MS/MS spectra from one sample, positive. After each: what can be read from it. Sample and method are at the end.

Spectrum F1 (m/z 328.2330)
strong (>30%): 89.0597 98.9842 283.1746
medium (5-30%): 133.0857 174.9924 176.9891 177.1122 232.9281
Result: Ion formula probably C14H34NO7+. A better scan would help confirm this. Much of the strong signal is not assigned to this ion. tR 0.7 min.

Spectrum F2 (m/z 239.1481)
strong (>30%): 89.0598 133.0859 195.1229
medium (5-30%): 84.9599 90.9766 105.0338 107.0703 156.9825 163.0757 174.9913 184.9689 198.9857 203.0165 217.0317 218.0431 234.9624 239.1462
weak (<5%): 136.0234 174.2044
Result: Likely pentaethylene glycol, OCCOCCOCCOCCOCCO (C10H22O6, [M+H]+). Class: Organooxygen compounds. A better scan would help confirm this. Estimated probability 0.80. tR 0.7 min.
Peak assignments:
- 89.0598 = C4H9O2+ from *CCOCCO
- 105.0338 = C7H5O+
- 107.0703 = C4H11O3+ from *OCCOCCO
- 133.0859 = C6H13O3+ from *CCOCCOCCO
- 195.1229 = C8H19O5+
- 239.1462 = C10H23O6+ precursor
Ranked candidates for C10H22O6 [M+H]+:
- pentaethylene glycol, OCCOCCOCCOCCOCCO, p=0.80
- other, p=0.20

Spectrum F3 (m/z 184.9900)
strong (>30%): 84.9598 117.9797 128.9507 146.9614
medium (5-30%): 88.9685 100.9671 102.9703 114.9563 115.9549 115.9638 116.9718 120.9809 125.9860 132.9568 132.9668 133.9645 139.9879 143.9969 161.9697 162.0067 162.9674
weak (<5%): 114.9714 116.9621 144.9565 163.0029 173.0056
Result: Likely inorganic or metal-containing ion. Estimated probability 0.80. tR 0.8 min.

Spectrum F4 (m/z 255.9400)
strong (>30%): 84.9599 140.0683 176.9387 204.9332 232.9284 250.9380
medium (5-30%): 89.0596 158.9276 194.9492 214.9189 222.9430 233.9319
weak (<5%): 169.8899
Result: Likely inorganic or metal-containing ion. Estimated probability 0.80. tR 2.6 min.

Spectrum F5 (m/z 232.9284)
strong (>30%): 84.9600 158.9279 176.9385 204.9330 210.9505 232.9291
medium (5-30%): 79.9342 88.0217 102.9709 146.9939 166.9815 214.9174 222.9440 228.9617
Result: Likely inorganic or metal-containing ion. Estimated probability 0.80. tR 2.7 min.

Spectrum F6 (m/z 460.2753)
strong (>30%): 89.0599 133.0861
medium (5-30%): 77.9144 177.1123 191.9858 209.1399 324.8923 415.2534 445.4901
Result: C19H42NO11+; most likely C19H38O11 as [M+NH4]+. No structure assigned. Class: Carboxylic acids and derivatives. Estimated probability 0.90. tR 4.5 min.
Peak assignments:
- 89.0599 = C4H9O2+
- 133.0861 = C6H13O3+
- 177.1123 = C8H17O4+
- 209.1399 = C9H21O5+
- 415.2534 = C18H39O10+
Ranked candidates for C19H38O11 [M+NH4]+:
- O=COCCOCCOCCOCCOCCOCCOCCOCCOCCO (in silico), p=0.18
- O=C(O)CCOCCOCCOCCOCCOCCOCCOCCOCCO, p=0.12
- other, p=0.70

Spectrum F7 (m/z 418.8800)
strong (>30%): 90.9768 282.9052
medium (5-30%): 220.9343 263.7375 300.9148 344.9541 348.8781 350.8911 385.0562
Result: Likely inorganic or metal-containing ion. Estimated probability 0.80. tR 4.6 min.

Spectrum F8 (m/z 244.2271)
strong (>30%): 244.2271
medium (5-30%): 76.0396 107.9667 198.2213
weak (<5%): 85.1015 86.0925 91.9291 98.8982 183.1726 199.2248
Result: [M+H]+ of C14H29NO2; a weak lead is 2-(dodecylamino)acetic acid, CCCCCCCCCCCCNCC(=O)O or something close to it. Class: Carboxylic acids and derivatives. A better scan would help confirm this. Estimated probability 0.65. tR 8.8 min.
Peak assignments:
- 76.0396 = C2H6NO2+
- 85.1015 = C6H13+
- 198.2213 = C13H28N+
- 244.2271 = C14H30NO2+ precursor
Ranked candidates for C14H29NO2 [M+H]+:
- 2-(dodecylamino)acetic acid, CCCCCCCCCCCCNCC(=O)O, p=0.41
- other, p=0.59

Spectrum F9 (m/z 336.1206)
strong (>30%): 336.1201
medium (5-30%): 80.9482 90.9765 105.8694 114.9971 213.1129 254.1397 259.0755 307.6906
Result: Ion formula C18H19NNaO4+; adduct and structure open. A better scan would help confirm this. tR 9.5 min.

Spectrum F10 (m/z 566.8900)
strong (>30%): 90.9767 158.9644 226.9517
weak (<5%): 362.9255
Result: Likely inorganic or metal-containing ion. Estimated probability 0.80. tR 9.6 min.

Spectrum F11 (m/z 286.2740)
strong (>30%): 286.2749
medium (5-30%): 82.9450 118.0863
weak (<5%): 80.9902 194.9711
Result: C17H36NO2+; most likely C17H35NO2 as [M+H]+. No structure assigned. Estimated probability 0.79. tR 9.8 min.
Peak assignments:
- 118.0863 = C5H12NO2+
- 286.2749 = C17H36NO2+ precursor
Ranked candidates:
- DDAIP, CCCCCCCCCCCCOC(=O)C(C)N(C)C as [M+H]+, p=0.16
- (2-dodecoxy-2-oxoethyl)-trimethylazanium, CCCCCCCCCCCCOC(=O)C[N+](C)(C)C as [M]+, p=0.06
- other, p=0.78

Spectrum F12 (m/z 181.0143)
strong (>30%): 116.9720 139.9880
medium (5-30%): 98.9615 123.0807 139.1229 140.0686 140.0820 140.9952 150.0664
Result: Likely inorganic or metal-containing ion. Estimated probability 0.80. tR 10.0 min.

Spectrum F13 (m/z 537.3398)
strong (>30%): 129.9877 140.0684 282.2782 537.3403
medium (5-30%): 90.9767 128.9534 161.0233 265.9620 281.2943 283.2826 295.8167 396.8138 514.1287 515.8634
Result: Ion formula C28H50NaO8+; adduct and structure open. Another ion of the same compound would help confirm this. Much of the strong signal is not assigned to this ion. tR 10.4 min.

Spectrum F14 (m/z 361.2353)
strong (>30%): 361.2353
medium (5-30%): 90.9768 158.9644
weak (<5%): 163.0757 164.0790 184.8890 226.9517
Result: Ion formula probably C20H34NaO4+. A better scan would help confirm this. tR 10.4 min.

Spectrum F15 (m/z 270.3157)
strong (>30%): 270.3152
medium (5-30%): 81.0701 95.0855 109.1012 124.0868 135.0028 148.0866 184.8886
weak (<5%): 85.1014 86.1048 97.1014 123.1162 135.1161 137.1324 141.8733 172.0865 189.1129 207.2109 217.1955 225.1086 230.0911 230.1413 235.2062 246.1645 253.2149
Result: Ion formula C18H40N+; adduct and structure open. tR 10.4 min.

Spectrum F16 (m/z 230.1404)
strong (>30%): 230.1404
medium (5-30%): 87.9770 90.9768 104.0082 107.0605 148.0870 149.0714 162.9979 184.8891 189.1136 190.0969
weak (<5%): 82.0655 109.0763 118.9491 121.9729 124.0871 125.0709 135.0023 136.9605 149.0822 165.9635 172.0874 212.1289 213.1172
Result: Ion formula probably C12H16N5+. tR 10.8 min.

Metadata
MS platform: Q Exactive
Run type: blank
Method: positive mode
Study: Marine DOM Hawaii K-Bay Survey
Tags: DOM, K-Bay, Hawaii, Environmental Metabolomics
